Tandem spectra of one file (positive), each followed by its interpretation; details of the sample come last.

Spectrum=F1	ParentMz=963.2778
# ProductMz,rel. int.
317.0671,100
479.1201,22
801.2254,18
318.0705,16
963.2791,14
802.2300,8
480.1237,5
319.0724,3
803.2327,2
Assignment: Tentatively COc1cc(C=CC(=O)OC2C(C)OC(OCC3OC(Oc4cc5c(OC6OC(CO)C(O)C(O)C6O)cc(O)cc5[o+]c4-c4cc(O)c(O)c(OC)c4)C(O)C(O)C3O)C(O)C2O)ccc1O or a related isomer (C44H51O24, [M]+). Likely class: Flavonoids. Observed at 3.7 min.
Structure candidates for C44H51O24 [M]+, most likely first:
- COc1cc(C=CC(=O)OC2C(C)OC(OCC3OC(Oc4cc5c(OC6OC(CO)C(O)C(O)C6O)cc(O)cc5[o+]c4-c4cc(O)c(O)c(OC)c4)C(O)C(O)C3O)C(O)C2O)ccc1O (33%)
- COc1ccc(C=CC(=O)OC2C(C)OC(OCC3OC(Oc4cc5c(OC6OC(CO)C(O)C(O)C6O)cc(O)cc5[o+]c4-c4cc(O)c(O)c(OC)c4)C(O)C(O)C3O)C(O)C2O)cc1O (4%)
- COc1cc(C=CC(=O)OC2C(O)C(C)OC(OC3C(CO)OC(Oc4cc5c(OC6OC(CO)C(O)C(O)C6O)cc(O)cc5[o+]c4-c4cc(O)c(O)c(OC)c4)C(O)C3O)C2O)ccc1O (4%)
- not listed (59%)
Annotated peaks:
- 317.0671 C16H13O7+
- 479.1201 C22H23O12+
- 801.2254 C38H41O19+
- 963.2791 C44H51O24+ precursor

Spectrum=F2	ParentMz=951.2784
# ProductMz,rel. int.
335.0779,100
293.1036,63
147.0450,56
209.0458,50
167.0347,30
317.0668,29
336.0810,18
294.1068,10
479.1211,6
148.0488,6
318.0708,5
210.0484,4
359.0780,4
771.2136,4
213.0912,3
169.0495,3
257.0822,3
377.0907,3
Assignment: Ion C43H51O24+, likely [M+H]+ of C43H50O24; structure open. Likely class: Flavonoids. Observed at 3.8 min.
Annotated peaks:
- 147.0450 C9H7O2+
- 167.0347 C8H7O4+
- 209.0458 C10H9O5+
- 293.1036 C15H17O6+
- 317.0668 C16H13O7+
- 335.0779 C16H15O8+
- 359.0780 C18H15O8+
- 479.1211 C22H23O12+

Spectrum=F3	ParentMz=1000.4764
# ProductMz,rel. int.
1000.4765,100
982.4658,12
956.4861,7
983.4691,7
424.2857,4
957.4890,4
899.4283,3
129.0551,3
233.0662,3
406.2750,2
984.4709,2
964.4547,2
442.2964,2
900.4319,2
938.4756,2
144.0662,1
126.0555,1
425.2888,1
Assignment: Ion formula probably C48H67N9NaO13+. Observed at 3.8 min.
Annotated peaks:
- 126.0555 C6H8NO2+
- 129.0551 C6H9O3+
- 144.0662 C6H10NO3+
- 899.4283 C44H60N8NaO11+
- 956.4861 C47H67N9NaO11+ (loss of CO2)
- 982.4658 C48H65N9NaO12+ (loss of H2O)
- 1000.4765 C48H67N9NaO13+ precursor

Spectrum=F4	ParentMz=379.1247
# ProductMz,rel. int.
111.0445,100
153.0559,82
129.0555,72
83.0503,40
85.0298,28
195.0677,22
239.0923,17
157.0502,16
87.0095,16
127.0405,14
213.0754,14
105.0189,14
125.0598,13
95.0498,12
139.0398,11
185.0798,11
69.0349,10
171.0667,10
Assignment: Ion formula probably C15H23O11+. Observed at 3.8 min.
Annotated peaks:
- 69.0349 C4H5O+
- 83.0503 C5H7O+
- 85.0298 C4H5O2+
- 95.0498 C6H7O+
- 105.0189 C3H5O4+
- 111.0445 C6H7O2+
- 125.0598 C7H9O2+
- 127.0405 C6H7O3+
- 129.0555 C6H9O3+
- 139.0398 C7H7O3+
- 153.0559 C8H9O3+
- 157.0502 C7H9O4+
- 171.0667 C8H11O4+
- 239.0923 C12H15O5+

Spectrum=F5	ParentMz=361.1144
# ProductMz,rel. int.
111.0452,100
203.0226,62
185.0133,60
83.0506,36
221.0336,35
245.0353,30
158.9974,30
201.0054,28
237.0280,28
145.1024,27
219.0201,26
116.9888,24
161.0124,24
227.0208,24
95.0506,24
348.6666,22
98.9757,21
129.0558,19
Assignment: Ion formula probably C15H21O10+. This ion alone may not settle the call. Much of the strong signal is not assigned to this ion. Observed at 3.8 min.

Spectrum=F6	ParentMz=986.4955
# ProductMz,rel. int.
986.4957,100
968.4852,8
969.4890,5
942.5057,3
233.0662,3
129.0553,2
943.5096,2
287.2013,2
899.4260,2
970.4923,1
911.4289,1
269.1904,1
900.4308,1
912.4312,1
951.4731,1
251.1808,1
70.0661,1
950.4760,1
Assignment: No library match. No confident formula. Neutral losses: H2O to 968.4852, CO2 to 942.5057. Low-mass fragments fit 129.0553 C6H9O3+, 70.0661 C4H8N+. Observed at 3.9 min.

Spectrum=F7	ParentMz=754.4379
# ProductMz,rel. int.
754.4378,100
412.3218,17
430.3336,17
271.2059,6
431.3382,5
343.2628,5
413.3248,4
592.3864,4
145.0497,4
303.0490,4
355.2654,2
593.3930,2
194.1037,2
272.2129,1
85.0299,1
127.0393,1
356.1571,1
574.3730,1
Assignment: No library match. Candidate ion formulas, none certain: C37H65NNaO13+ (97% of fragment height). Neutral losses: C6H10O5 to 592.3864, C12H20O10 to 430.3336. Observed at 3.9 min.

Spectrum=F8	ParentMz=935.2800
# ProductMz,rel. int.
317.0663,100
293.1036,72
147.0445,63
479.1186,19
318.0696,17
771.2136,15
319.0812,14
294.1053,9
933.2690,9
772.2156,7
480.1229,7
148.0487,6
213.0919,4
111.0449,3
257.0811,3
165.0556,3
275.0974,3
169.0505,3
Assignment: Ion formula probably C43H51O23+. Observed at 3.9 min.
Annotated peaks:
- 147.0445 C9H7O2+
- 213.0919 C14H13O2+
- 293.1036 C15H17O6+
- 317.0663 C16H13O7+
- 479.1186 C22H23O12+
- 771.2136 C37H39O18+

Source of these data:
Source given for the study: food metagenome
Acquired on: maXis
Preparation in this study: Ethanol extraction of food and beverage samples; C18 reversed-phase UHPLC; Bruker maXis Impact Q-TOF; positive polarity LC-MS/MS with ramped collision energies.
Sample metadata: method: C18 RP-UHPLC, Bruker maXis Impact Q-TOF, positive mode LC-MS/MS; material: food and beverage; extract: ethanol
Title: Global Foodomics dataset 3500
Keywords: food
